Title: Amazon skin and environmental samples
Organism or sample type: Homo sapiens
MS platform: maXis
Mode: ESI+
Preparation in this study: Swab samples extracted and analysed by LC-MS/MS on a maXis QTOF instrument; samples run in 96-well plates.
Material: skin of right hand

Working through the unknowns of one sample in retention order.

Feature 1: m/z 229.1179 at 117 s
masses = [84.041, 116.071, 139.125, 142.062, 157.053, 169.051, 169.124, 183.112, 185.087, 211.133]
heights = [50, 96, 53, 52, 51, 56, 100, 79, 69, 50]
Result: Mass differences fit CH2O2 to 183.112. Small ions: 116.071 C5H10NO2+. No formula scored well. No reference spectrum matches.

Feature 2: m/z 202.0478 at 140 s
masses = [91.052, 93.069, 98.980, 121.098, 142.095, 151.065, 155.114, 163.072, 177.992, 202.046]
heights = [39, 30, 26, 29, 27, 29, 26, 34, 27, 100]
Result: Ion formula probably C9H9NNaO3+. Much of the strong signal is not assigned to this ion.

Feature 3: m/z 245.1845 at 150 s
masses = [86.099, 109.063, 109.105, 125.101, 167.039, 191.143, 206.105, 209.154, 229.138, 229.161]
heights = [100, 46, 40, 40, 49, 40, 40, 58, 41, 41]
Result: No formula scored well. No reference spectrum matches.
